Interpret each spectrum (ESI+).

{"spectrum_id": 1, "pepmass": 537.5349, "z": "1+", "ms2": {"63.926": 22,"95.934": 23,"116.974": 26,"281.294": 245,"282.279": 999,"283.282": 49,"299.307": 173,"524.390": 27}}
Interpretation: [M+H]+ of C34H68N2O2; a weak lead is N-[2-(hexadecanoylamino)ethyl]hexadecanamide, CCCCCCCCCCCCCCCC(=O)NCCNC(=O)CCCCCCCCCCCCCCC or something close to it. Likely class: Fatty Acyls. Estimated probability 0.51. It comes off at 2.6 min.
Peaks:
  281.294 C18H37N2+
  282.279 C18H36NO+
  299.307 C18H39N2O+
Chance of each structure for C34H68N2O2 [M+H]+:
  N-[2-(hexadecanoylamino)ethyl]hexadecanamide, CCCCCCCCCCCCCCCC(=O)NCCNC(=O)CCCCCCCCCCCCCCC, p=40%
  something else, p=60%

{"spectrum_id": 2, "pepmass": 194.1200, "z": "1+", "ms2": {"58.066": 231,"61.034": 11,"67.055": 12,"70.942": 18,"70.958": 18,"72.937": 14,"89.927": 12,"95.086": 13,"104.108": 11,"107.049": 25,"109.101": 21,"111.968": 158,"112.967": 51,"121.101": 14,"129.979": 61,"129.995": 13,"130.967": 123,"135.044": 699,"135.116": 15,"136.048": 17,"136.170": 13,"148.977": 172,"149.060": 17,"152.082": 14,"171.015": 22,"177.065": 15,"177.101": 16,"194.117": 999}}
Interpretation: Likely formula C11H15NO2 ([M+H]+, ion C11H16NO2+). Estimated probability 0.86. It comes off at 2.6 min.
Peaks:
  58.066 C3H8N+ loss of C8H8O2
  135.044 C8H7O2+ loss of C3H9N
  194.117 C11H16NO2+ (precursor)
Chance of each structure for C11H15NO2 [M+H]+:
  Butyl 4-aminobenzoate, CCCCOC(=O)c1ccc(N)cc1, p=7%
  CNC(C)Cc1cccc(C(=O)O)c1 (in silico), p=3%
  1,3-Benzodioxolylbutanamine, CCC(N)Cc1ccc2c(c1)OCO2, p=3%
  something else, p=87%

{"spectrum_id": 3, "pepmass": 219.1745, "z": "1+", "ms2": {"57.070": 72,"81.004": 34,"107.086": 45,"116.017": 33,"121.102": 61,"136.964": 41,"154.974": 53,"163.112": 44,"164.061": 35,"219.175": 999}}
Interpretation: Likely formula C15H22O ([M+H]+, ion C15H23O+). Estimated probability 0.74. It comes off at 2.6 min.
Peaks:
  57.070 C4H9+ loss of C11H14O
  107.086 C8H11+ loss of C7H12O
  121.102 C9H13+ loss of C6H10O
  163.112 C11H15O+ loss of C4H8
  219.175 C15H23O+ (precursor)
Chance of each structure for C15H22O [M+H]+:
  Turmerone, CC(C)=CC(=O)CC(C)C1=CCC(C)=CC1, p=35%
  CC1CCC23CCCC12C(C=O)=CC3(C)C, p=3%
  something else, p=62%

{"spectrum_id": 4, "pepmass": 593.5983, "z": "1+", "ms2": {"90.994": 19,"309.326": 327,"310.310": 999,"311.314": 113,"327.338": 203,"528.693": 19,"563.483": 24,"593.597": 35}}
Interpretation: [M+H]+ of C38H76N2O2; a weak lead is CCCCCCCCCCCCCCCCCC(=O)NCCNC(=O)CCCCCCCCCCCCCCCCC or something close to it. Likely class: Fatty Acyls. Estimated probability 0.52. It comes off at 2.6 min.
Peaks:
  309.326 C20H41N2+
  310.310 C20H40NO+
  327.338 C20H43N2O+
  593.597 C38H77N2O2+ (precursor)
Chance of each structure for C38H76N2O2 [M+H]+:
  CCCCCCCCCCCCCCCCCC(=O)NCCNC(=O)CCCCCCCCCCCCCCCCC, p=44%
  something else, p=56%

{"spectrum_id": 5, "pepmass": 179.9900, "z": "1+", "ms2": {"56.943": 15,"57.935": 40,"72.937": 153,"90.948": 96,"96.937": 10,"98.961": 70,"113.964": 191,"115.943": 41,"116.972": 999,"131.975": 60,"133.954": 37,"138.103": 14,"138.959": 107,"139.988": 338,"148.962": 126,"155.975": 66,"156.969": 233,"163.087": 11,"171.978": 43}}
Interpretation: Likely inorganic or metal-containing ion. Estimated probability 0.80. It comes off at 2.6 min.

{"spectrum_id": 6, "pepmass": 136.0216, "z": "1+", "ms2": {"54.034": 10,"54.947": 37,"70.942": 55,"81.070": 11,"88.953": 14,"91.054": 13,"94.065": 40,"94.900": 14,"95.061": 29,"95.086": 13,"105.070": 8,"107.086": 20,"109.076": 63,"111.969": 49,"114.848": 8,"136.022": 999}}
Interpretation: No confident match or formula. It comes off at 2.6 min.

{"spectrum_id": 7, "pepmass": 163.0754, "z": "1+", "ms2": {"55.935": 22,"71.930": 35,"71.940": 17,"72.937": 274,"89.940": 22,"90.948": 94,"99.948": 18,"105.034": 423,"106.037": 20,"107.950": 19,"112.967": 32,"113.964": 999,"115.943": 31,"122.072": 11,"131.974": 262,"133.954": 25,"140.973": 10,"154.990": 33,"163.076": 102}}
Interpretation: Ion formula C10H11O2+; adduct and structure open. Some main peaks are unassigned, so the spectrum may be mixed. It comes off at 2.6 min.

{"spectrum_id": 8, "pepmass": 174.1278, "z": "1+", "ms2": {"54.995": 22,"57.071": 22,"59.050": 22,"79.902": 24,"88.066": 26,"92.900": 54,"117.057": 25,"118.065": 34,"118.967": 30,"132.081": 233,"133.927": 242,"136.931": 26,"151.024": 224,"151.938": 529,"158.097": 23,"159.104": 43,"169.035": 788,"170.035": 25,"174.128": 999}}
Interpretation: Ion formula C12H16N+; adduct and structure open. Some main peaks are unassigned, so the spectrum may be mixed. It comes off at 2.7 min.

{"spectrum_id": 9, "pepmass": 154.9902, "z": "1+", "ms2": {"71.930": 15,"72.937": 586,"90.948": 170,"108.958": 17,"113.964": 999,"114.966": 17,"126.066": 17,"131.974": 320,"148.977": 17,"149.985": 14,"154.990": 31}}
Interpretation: Likely inorganic or metal-containing ion. Estimated probability 0.80. It comes off at 2.7 min.

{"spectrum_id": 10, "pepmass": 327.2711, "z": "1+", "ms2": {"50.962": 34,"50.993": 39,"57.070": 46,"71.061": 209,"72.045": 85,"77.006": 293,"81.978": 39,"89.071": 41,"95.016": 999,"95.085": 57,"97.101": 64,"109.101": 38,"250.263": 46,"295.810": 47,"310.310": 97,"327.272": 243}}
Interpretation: Unassigned. It comes off at 2.6 min.

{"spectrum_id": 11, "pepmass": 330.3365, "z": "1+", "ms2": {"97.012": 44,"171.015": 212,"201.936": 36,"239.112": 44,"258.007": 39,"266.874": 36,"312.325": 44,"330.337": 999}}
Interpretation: Ion formula probably C20H44NO2+. It comes off at 2.6 min.

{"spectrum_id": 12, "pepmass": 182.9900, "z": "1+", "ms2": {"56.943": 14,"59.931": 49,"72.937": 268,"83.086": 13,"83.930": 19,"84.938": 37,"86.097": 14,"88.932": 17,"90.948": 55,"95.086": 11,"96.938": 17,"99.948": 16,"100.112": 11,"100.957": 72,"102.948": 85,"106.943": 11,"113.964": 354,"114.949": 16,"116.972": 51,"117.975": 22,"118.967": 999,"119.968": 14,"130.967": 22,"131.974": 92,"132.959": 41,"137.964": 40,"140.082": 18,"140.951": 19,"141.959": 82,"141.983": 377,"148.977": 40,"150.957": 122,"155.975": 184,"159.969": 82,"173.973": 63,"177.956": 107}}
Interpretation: Likely inorganic or metal-containing ion. Estimated probability 0.80. It comes off at 2.6 min.

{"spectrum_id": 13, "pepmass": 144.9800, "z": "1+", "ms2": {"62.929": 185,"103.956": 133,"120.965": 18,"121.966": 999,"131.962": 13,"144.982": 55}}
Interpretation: Likely inorganic or metal-containing ion. This scan alone may not settle the call. Estimated probability 0.73. It comes off at 2.6 min.

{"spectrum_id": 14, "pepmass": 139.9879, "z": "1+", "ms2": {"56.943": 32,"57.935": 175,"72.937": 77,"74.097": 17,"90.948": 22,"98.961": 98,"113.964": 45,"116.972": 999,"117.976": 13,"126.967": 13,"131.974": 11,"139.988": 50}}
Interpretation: Reads as nickel adduct ion (NiC4H6N2+). Estimated probability 0.60. It comes off at 2.6 min.

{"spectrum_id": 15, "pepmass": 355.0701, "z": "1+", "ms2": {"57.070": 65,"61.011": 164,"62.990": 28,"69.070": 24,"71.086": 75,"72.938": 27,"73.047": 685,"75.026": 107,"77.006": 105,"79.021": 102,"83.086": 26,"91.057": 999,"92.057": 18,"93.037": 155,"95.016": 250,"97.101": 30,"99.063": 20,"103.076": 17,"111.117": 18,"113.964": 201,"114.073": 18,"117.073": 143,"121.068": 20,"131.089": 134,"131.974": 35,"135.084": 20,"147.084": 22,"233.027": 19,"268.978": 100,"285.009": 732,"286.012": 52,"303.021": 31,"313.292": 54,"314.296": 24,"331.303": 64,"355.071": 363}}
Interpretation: No confident match or formula. It comes off at 2.6 min.

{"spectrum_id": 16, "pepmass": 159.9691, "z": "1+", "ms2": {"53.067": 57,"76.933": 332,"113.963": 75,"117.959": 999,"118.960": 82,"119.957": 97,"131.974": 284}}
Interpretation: Likely inorganic or metal-containing ion. Estimated probability 0.80. It comes off at 2.6 min.

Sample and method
Acquired on: Q Exactive
Sample: run type: blank
Dataset: ABX 3D Mouse Plates 22-28
